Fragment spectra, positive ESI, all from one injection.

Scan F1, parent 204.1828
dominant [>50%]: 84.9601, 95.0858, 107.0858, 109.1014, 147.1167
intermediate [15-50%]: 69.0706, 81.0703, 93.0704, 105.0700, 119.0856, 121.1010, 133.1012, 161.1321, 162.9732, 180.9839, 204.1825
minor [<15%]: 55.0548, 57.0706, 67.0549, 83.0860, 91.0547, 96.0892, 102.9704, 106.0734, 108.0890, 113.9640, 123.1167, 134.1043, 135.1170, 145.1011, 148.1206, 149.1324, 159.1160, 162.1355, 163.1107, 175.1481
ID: Ion C15H23+, likely [M+H-H2O]+ of C15H24O; structure open. What was isolated is the M+1 isotope of that ion. Estimated probability 0.89. Observed at 3.8 min.

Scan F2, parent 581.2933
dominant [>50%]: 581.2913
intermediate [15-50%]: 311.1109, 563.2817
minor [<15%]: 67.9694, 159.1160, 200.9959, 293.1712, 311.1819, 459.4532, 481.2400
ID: Formula: undetermined. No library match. Observed at 4.0 min.

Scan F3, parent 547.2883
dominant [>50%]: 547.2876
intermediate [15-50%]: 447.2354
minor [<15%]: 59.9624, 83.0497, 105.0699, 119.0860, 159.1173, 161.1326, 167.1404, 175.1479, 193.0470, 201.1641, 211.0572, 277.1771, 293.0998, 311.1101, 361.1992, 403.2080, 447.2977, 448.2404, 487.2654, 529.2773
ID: By mass alone: 161.1326 C12H17+, 159.1173 C12H15+. Formula: undetermined. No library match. Observed at 4.3 min.

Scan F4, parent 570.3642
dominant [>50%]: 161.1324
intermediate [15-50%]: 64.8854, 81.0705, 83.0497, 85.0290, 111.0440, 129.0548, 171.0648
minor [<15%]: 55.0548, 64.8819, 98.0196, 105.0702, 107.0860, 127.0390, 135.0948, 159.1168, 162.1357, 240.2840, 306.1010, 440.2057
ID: By mass alone: 161.1324 C12H17+, 129.0548 C6H9O3+, 127.0390 C6H7O3+, 111.0440 C6H7O2+, 105.0702 C8H9+, 85.0290 C4H5O2+, 83.0497 C5H7O+, 81.0705 C6H9+. Formula: undetermined. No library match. Observed at 4.3 min.

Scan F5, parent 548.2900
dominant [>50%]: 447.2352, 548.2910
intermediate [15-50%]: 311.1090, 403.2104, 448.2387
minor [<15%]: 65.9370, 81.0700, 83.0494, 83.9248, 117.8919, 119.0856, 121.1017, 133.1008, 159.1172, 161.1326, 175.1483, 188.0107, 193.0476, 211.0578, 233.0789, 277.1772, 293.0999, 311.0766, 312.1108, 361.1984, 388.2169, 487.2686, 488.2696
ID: Ion C28H44NaO9+, likely [M+Na]+ of C28H44O9; structure open. What was isolated is the M+1 isotope of that ion. Estimated probability 0.86. Observed at 4.3 min.

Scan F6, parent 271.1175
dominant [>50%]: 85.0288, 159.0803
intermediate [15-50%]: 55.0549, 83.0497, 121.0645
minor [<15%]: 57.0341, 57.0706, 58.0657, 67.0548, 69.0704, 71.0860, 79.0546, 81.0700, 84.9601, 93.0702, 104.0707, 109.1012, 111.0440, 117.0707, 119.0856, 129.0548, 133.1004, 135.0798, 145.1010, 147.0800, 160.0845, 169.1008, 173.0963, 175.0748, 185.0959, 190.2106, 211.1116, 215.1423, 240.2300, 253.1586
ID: By mass alone: 104.0707 C4H10NO2+, 85.0288 C4H5O2+, 83.0497 C5H7O+, 58.0657 C3H8N+, 57.0341 C3H5O+. Formula: undetermined. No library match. Observed at 4.3 min.

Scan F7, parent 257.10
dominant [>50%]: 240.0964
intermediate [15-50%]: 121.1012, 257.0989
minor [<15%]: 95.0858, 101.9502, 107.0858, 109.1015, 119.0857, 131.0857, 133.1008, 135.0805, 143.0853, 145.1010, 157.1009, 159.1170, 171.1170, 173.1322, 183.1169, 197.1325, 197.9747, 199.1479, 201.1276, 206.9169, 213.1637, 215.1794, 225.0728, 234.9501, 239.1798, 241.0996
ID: By mass alone: 145.1010 C11H13+. Formula: undetermined. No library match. Observed at 4.7 min.

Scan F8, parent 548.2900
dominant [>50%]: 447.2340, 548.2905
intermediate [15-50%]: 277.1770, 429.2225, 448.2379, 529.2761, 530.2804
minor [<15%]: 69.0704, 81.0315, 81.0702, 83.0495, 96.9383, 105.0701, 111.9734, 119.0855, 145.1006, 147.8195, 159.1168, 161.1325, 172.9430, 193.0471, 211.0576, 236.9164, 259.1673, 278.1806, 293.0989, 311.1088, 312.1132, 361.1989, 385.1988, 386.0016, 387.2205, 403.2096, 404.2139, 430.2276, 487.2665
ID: Ion formula probably C28H44NaO9+. What was isolated is the M+1 isotope of that ion. Observed at 4.8 min.

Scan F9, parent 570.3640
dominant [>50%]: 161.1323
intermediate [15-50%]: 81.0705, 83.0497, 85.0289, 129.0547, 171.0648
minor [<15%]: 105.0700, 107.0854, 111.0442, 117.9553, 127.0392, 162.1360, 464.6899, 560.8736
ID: By mass alone: 161.1323 C12H17+, 129.0547 C6H9O3+, 127.0392 C6H7O3+, 111.0442 C6H7O2+, 105.0700 C8H9+, 85.0289 C4H5O2+, 83.0497 C5H7O+, 81.0705 C6H9+. Formula: undetermined. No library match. Observed at 4.8 min.

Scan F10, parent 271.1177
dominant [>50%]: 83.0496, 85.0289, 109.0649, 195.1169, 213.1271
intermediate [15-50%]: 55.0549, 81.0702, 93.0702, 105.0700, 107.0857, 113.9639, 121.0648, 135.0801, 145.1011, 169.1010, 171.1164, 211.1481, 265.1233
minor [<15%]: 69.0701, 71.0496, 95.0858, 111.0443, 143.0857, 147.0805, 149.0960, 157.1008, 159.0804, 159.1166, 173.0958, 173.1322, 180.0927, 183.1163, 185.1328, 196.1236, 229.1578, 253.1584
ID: By mass alone: 149.0960 C10H13O+, 121.0648 C8H9O+, 111.0443 C6H7O2+, 109.0649 C7H9O+, 107.0857 C8H11+, 105.0700 C8H9+, 95.0858 C7H11+, 93.0702 C7H9+, 85.0289 C4H5O2+, 83.0496 C5H7O+, 81.0702 C6H9+, 71.0496 C4H7O+, 69.0701 C5H9+. Formula: undetermined. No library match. Observed at 4.8 min.

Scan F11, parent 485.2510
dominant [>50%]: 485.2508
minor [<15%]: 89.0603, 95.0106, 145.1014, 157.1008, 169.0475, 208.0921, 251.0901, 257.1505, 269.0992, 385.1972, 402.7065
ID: By mass alone: 145.1014 C11H13+, 89.0603 C4H9O2+. Formula: undetermined. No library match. Observed at 5.0 min.

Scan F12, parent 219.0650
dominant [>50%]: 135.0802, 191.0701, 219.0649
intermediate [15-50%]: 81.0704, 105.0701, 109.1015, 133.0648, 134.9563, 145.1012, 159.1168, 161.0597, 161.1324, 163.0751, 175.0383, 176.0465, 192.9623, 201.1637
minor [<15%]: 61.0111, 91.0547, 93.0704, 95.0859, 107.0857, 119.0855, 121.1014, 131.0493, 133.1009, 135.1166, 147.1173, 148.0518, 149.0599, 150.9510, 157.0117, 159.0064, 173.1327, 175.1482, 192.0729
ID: By mass alone: 105.0701 C8H9+, 95.0859 C7H11+, 93.0704 C7H9+, 91.0547 C7H7+, 81.0704 C6H9+. Formula: undetermined. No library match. Observed at 5.0 min.

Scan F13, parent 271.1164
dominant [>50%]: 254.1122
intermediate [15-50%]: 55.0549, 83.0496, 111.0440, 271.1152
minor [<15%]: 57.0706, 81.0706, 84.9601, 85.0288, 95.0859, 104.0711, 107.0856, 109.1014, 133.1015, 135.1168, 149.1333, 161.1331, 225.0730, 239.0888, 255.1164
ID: By mass alone: 111.0440 C6H7O2+, 95.0859 C7H11+, 85.0288 C4H5O2+, 83.0496 C5H7O+. Formula: undetermined. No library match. Observed at 5.1 min.

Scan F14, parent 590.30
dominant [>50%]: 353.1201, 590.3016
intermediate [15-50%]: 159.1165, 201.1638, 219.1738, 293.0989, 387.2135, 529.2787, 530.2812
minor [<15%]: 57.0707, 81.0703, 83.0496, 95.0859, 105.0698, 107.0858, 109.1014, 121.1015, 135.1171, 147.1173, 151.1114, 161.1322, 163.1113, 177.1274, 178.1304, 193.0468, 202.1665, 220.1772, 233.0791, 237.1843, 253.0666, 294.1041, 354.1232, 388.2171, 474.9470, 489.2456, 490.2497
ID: Ion C30H46NaO10+, likely [M+Na]+ of C30H46O10; structure open. What was isolated is the M+1 isotope of that ion. Estimated probability 0.73. Observed at 5.2 min.

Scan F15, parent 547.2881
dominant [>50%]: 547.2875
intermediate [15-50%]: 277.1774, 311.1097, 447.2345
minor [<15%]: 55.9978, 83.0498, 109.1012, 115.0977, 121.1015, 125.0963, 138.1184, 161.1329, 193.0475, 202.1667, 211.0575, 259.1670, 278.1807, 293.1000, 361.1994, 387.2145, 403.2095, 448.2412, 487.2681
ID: By mass alone: 161.1329 C12H17+, 125.0963 C8H13O+, 83.0498 C5H7O+. Formula: undetermined. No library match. Observed at 5.3 min.

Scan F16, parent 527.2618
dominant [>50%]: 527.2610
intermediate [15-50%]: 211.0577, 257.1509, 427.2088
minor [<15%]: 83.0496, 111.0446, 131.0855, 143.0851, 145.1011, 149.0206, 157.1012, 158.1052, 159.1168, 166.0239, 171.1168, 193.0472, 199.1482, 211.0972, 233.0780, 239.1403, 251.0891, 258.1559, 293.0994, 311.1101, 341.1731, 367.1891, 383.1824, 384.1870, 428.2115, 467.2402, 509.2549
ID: By mass alone: 171.1168 C13H15+, 159.1168 C12H15+, 157.1012 C12H13+, 145.1011 C11H13+, 83.0496 C5H7O+. Formula: undetermined. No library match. Observed at 5.7 min.

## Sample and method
Organism or sample type: Euphorbiaceae
Instrument: Q-Exactive Plus
Preparation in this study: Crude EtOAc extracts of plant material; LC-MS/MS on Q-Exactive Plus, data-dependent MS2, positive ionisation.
Setting: New Caledonia
Material: plant crude extract
Method: Q-Exactive Plus, ddMS2, positive mode
Extract: ethyl acetate
Data set: New Caledonian Euphorbiaceae part2
